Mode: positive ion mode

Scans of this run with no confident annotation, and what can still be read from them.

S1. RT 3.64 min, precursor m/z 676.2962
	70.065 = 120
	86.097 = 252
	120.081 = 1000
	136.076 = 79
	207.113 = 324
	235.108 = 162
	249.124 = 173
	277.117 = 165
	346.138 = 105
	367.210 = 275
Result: C35H42N5O9+; most likely C35H41N5O9 as [M+H]+. No structure assigned. A better scan would help confirm this.
Annotated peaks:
  249.124 = C13H17N2O3+
  235.108 = C12H15N2O3+
  207.113 = C11H15N2O2+
  136.076 = C8H10NO+
  120.081 = C8H10N+
  86.097 = C5H12N+
  70.065 = C4H8N+
Chance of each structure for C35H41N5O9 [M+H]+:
  NC(Cc1ccccc1)C(=O)NC(CCC(=O)O)C(=O)NC(CO)C(=O)NC(Cc1ccccc1)C(=O)NC(Cc1ccccc1)C(=O)O (in silico) 16%
  not listed 84%

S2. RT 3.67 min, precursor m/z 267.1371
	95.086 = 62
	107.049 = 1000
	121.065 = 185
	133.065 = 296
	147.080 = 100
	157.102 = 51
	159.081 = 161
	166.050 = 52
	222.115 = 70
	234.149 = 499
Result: Best ion formula, uncertain: C18H19O2+.
Annotated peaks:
  159.081 = C11H11O+
  157.102 = C12H13+
  147.080 = C10H11O+
  133.065 = C9H9O+
  121.065 = C8H9O+
  107.049 = C7H7O+
  95.086 = C7H11+

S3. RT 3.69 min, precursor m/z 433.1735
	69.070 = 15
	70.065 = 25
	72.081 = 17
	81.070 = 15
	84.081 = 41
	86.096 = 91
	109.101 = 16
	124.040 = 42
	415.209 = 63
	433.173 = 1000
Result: Tentatively COc1cc(C=CC(=O)NCCCCNC(=O)C=Cc2ccc(O)cc2)ccc1O (C23H26N2O5, [M+Na]+). Likely class: Cinnamic acids and derivatives. This ion alone may not settle the call.
Annotated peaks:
  433.173 = precursor
  124.040 = C6H6NO2+
  109.101 = C8H13+
  86.096 = C5H12N+
  84.081 = C5H10N+
  81.070 = C6H9+
  72.081 = C4H10N+
  70.065 = C4H8N+
  69.070 = C5H9+

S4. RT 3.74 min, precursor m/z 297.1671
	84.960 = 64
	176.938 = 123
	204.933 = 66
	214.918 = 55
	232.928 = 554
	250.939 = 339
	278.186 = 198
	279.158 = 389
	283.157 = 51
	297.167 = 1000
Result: C14H26NaO5+; most likely C14H26O5 as [M+Na]+. No structure assigned.

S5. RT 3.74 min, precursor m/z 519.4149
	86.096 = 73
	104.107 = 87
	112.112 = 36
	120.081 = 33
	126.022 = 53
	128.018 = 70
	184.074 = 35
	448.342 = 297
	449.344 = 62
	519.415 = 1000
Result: Fragments with one fitting formula: 120.081 C8H10N+, 112.112 C7H14N+, 104.107 C5H14NO+, 86.096 C5H12N+. Commonly read as 104.107 (choline), though other structures fit. Candidate ion formulas, none certain: C31H55N2O4+ (score 0.43, explains 71%).

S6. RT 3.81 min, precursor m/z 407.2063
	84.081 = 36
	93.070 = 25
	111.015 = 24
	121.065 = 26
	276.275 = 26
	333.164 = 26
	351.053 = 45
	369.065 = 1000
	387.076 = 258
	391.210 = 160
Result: Best ion formula, uncertain: C22H31O7+. The call may need more than this one scan. Much of the strong signal is not assigned to this ion.

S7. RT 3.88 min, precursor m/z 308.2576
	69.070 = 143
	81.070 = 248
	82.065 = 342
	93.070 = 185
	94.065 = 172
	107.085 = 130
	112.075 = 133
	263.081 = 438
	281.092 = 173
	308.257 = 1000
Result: The ion is C19H34NO2+. A better scan would help confirm this.
Annotated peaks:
  308.257 = precursor
  107.085 = C8H11+
  93.070 = C7H9+
  81.070 = C6H9+
  69.070 = C5H9+

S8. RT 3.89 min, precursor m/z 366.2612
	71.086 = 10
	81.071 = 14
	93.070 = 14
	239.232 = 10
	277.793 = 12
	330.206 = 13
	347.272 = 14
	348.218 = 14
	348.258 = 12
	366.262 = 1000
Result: Best ion formula, uncertain: C19H37NNaO4+. A better scan would help confirm this.

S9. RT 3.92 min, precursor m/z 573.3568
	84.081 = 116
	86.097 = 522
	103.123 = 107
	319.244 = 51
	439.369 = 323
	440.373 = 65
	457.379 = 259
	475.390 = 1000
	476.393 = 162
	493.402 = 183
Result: C29H53N2O7S+; most likely C29H52N2O7S as [M+H]+. No structure assigned. Likely class: Steroids and steroid derivatives.
Annotated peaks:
  493.402 = C29H53N2O4+ loss of SO3
  475.390 = C29H51N2O3+ loss of H2O4S
  103.123 = C5H15N2+
  86.097 = C5H12N+
  84.081 = C5H10N+
Chance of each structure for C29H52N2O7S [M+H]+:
  CC(CCC(=O)NCCCCCN)C1CCC2C3C(O)CC4CC(OS(=O)(=O)O)CCC4(C)C3CC(O)C12C (in silico) 9%
  CC(CCC(=O)NCCCCCN)C1CCC2C3C(OS(=O)(=O)O)CC4CC(O)CCC4(C)C3CC(O)C12C (in silico) 3%
  CC(CCC(=O)NCCCCCN)C1CCC2C3C(O)CC4CC(O)CCC4(C)C3CC(OS(=O)(=O)O)C12C (in silico) 3%
  not listed 85%

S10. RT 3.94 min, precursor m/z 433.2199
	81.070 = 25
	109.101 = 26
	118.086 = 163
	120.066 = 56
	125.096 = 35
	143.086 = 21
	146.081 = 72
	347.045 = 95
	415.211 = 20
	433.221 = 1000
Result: Best ion formula, uncertain: C22H34NaO7+. This ion alone may not settle the call.

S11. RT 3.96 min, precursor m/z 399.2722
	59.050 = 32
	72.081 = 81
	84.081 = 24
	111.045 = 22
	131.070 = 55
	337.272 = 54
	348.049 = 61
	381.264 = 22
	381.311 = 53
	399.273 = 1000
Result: Fragments with one fitting formula: 131.070 C6H11O3+, 111.045 C6H7O2+, 84.081 C5H10N+, 72.081 C4H10N+, 59.050 C3H7O+. Commonly read as 84.081 (lysine or pipecolate immonium), though other structures fit.

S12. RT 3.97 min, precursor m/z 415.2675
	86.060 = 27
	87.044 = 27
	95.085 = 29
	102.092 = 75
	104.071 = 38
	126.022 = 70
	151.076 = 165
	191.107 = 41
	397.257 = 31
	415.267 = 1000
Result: Precursor loses H2O to 397.257. Fragments with one fitting formula: 104.071 C4H10NO2+, 102.092 C5H12NO+, 95.085 C7H11+, 87.044 C4H7O2+, 86.060 C4H8NO+.

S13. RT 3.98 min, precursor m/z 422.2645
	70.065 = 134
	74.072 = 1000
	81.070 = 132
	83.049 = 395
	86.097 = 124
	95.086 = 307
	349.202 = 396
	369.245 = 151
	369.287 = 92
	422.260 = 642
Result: Fragments with one fitting formula: 95.086 C7H11+, 86.097 C5H12N+, 83.049 C5H7O+, 81.070 C6H9+, 74.072 C2H8N3+, 70.065 C4H8N+. Candidate ion formulas, none certain: C22H36N3O5+ (score 0.35, explains 80%).

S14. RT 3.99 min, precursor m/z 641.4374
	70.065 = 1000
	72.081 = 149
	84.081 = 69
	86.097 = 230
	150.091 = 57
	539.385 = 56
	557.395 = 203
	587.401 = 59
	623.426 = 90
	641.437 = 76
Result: Candidate ion formulas, none certain: C34H61N2O9+ (score 0.56, explains 76%). Top candidate: [M+H]+ of C34H60N2O9. Assuming C34H61N2O9+: fragments: 623.426 C34H59N2O8+, 557.395 C33H53N2O5+, 539.385 C33H51N2O4+, 150.091 C9H12NO+, 86.097 C5H12N+, 84.081 C5H10N+, 72.081 C4H10N+, 70.065 C4H8N+.

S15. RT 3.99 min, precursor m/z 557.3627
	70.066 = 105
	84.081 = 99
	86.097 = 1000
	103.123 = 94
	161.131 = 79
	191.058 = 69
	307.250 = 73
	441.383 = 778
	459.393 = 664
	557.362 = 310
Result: Best ion formula, uncertain: C29H53N2O6S+.
Annotated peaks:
  557.362 = precursor
  459.393 = C29H51N2O2+ loss of H2O4S
  103.123 = C5H15N2+
  86.097 = C5H12N+
  84.081 = C5H10N+
  70.066 = C4H8N+

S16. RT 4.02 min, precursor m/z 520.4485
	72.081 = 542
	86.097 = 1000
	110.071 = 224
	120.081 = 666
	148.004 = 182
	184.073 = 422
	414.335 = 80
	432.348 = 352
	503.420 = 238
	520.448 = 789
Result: Candidate ion formulas, none certain: C31H58N3O3+ (score 0.63, explains 68%). Assuming C31H58N3O3+: main product ions: 503.420 C31H55N2O3+, 432.348 C27H46NO3+, 120.081 C8H10N+, 110.071 C5H8N3+, 86.097 C5H12N+, 72.081 C4H10N+.

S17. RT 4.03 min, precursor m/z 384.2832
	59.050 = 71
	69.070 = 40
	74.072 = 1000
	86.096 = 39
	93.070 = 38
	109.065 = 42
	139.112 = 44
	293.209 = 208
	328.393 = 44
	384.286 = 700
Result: C20H38N3O4+; most likely C20H37N3O4 as [M+H]+. No structure assigned.
Annotated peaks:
  384.286 = precursor
  293.209 = C16H27N3O2+•
  139.112 = C9H15O+
  109.065 = C7H9O+
  69.070 = C5H9+
  59.050 = C3H7O+

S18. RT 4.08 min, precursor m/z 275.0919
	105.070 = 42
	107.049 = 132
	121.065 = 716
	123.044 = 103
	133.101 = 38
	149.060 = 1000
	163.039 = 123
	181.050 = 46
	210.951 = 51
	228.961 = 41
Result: Tentatively 6'-Hydroxy-O-desmethylangolensin, CC(C(=O)c1c(O)cc(O)cc1O)c1ccc(O)cc1 (C15H14O5, [M+H]+). Likely class: Stilbenes.
Annotated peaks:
  181.050 = C9H9O4+ loss of C6H6O
  163.039 = C9H7O3+
  149.060 = C9H9O2+
  123.044 = C7H7O2+
  121.065 = C8H9O+
  107.049 = C7H7O+
  105.070 = C8H9+
Chance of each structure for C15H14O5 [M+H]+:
  6'-Hydroxy-O-desmethylangolensin, CC(C(=O)c1c(O)cc(O)cc1O)c1ccc(O)cc1 62%
  5'-Hydroxy-O-desmethylangolensin, CC(C(=O)c1cc(O)c(O)cc1O)c1ccc(O)cc1 6%
  3'-Hydroxy-O-desmethylangolensin, CC(C(=O)c1ccc(O)c(O)c1O)c1ccc(O)cc1 4%
  not listed 28%

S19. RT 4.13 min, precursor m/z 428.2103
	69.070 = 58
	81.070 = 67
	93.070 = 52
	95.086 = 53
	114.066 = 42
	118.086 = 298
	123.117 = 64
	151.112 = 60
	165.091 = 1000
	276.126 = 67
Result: C21H34NO6S+; most likely C21H33NO6S as [M+H]+. No structure assigned. Likely class: Benzopyrans.
Annotated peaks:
  276.126 = C12H22NO4S+
  165.091 = C10H13O2+
  151.112 = C10H15O+
  123.117 = C9H15+
  118.086 = C5H12NO2+
  95.086 = C7H11+
  93.070 = C7H9+
  81.070 = C6H9+
  69.070 = C5H9+
Chance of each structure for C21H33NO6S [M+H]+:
  Cc1c(C)c2c(c(C)c1O)CCC(C)(CCCC(C)C(=O)NCCS(=O)(=O)O)O2 (in silico) 18%
  not listed 82%

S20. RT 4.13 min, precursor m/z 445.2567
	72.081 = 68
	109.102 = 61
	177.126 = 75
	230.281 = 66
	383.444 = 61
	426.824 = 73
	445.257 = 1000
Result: Best ion formula, uncertain: C24H38NaO6+. A better scan would help confirm this.

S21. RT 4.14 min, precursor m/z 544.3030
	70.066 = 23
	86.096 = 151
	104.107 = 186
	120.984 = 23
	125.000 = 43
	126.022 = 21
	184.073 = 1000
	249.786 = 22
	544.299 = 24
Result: Candidate ion formulas, none certain: C27H47NO8P+ (score 0.55, explains 77%). Top candidate: [M+H]+ of C27H46NO8P. Assuming C27H47NO8P+: fragments: 184.073 C5H15NO4P+, 125.000 C2H6O4P+, 104.107 C5H14NO+, 86.096 C5H12N+.

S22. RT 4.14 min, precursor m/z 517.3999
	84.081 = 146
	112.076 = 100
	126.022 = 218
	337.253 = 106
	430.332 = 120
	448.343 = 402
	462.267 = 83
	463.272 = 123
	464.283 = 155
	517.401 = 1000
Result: Fragments with one fitting formula: 112.076 C6H10NO+, 84.081 C5H10N+. Commonly read as 84.081 (lysine or pipecolate immonium), though other structures fit.

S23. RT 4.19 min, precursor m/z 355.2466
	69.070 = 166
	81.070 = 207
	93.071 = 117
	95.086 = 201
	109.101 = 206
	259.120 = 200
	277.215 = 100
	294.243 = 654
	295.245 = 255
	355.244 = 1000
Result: Fragments with one fitting formula: 109.101 C8H13+, 95.086 C7H11+, 93.071 C7H9+, 81.070 C6H9+, 69.070 C5H9+.

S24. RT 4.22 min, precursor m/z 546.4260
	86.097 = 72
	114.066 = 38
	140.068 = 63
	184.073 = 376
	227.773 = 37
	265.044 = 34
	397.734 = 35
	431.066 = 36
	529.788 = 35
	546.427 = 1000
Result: Fragments with one fitting formula: 114.066 C4H8N3O+, 86.097 C5H12N+.

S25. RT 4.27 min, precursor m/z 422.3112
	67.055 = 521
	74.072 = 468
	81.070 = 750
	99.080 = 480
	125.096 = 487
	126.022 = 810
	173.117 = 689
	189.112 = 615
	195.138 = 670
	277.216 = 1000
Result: Probably MG 18:1;O3, C21H40O7, as [M+NH4]+.
Annotated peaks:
  277.216 = C18H29O2+
  195.138 = C12H19O2+
  189.112 = C9H17O4+
  173.117 = C9H17O3+
  125.096 = C8H13O+
  99.080 = C6H11O+
  81.070 = C6H9+
  67.055 = C5H7+

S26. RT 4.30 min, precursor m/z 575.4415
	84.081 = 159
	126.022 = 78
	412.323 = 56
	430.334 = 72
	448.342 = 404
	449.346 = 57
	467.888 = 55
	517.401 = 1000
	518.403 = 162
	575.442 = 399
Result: Candidate ion formulas, none certain: C34H59N2O5+ (score 0.53, explains 69%). Assuming C34H59N2O5+: peaks explained: 517.401 C31H53N2O4+, 448.342 C27H46NO4+, 430.334 C27H44NO3+, 412.323 C27H42NO2+, 84.081 C5H10N+.

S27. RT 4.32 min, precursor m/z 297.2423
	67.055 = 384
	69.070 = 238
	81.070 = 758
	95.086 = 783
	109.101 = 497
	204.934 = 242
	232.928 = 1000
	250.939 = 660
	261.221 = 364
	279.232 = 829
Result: The ion is C18H33O3+.
Annotated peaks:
  279.232 = C18H31O2+ loss of H2O
  261.221 = C18H29O+ loss of 2 H2O
  109.101 = C8H13+
  95.086 = C7H11+
  81.070 = C6H9+
  69.070 = C5H9+
  67.055 = C5H7+

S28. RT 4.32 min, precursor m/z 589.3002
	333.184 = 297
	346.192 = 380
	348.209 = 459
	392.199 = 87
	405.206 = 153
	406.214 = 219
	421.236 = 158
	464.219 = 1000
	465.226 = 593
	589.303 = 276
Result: C33H41N4O6+; most likely C33H40N4O6 as [M+H]+. No structure assigned. Likely class: Tetrapyrroles and derivatives.
Annotated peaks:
  589.303 = precursor
  464.219 = C26H30N3O5+
  405.206 = C26H29O4+
  346.192 = C22H24N3O+
Chance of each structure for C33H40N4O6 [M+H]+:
  CC=C1C(=CC2=NC(=Cc3[nH]c(CC4NC(=O)C(CC)=C4C)c(C)c3CCC(=O)O)C(CCC(=O)O)=C2C)NC(=O)C1C (in silico) 10%
  not listed 90%

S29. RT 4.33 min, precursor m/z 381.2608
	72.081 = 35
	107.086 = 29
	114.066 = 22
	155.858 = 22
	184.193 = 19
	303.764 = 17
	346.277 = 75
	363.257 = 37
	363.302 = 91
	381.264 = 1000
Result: Best ion formula, uncertain: C20H38NaO5+. This ion alone may not settle the call.

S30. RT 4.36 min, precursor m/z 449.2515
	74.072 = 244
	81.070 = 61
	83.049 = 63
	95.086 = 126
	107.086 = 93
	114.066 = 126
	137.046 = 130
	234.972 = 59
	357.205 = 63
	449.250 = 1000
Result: Best ion formula, uncertain: C23H38NaO7+. This ion alone may not settle the call.

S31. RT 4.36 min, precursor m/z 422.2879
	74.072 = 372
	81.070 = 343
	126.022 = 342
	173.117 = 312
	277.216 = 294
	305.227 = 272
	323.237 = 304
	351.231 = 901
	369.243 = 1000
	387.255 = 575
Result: [M+NH4]+ of C24H36O5; a weak lead is 3a-7,12-diketo-cholanic-acid, CC(CCC(=O)O)C1CCC2C3C(=O)CC4CC(O)CCC4(C)C3CC(=O)C12C or something close to it. A better scan would help confirm this.
Annotated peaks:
  387.255 = C24H35O4+ loss of H2O + NH3
  369.243 = C24H33O3+ loss of 2 H2O + NH3
  351.231 = C24H31O2+ loss of H9NO3
  323.237 = C23H31O+ loss of CH9NO4
  305.227 = C23H29+
  277.216 = C18H29O2+
  173.117 = C9H17O3+
  81.070 = C6H9+
Chance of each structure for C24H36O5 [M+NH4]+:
  3a-7,12-diketo-cholanic-acid, CC(CCC(=O)O)C1CCC2C3C(=O)CC4CC(O)CCC4(C)C3CC(=O)C12C 33%
  not listed 67%

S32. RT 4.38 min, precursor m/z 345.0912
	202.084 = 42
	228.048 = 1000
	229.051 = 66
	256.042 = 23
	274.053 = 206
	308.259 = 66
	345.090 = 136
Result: C17H17N2O4S+; most likely C17H16N2O4S as [M+H]+. No structure assigned. A better scan would help confirm this.
Annotated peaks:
  345.090 = precursor
  274.053 = C14H12NO3S+ loss of C3H5NO
  228.048 = C13H10NOS+

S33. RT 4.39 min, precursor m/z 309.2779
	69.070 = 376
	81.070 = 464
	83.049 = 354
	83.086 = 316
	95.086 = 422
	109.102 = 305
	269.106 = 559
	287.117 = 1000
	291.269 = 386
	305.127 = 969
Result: C20H37O2+; most likely C20H36O2 as [M+H]+. No structure assigned.
Annotated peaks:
  291.269 = C20H35O+ loss of H2O
  109.102 = C8H13+
  95.086 = C7H11+
  83.086 = C6H11+
  83.049 = C5H7O+
  81.070 = C6H9+
  69.070 = C5H9+

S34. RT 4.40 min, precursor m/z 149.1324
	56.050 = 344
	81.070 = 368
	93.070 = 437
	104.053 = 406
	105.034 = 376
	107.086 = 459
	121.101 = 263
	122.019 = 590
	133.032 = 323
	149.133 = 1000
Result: The ion is C11H17+.
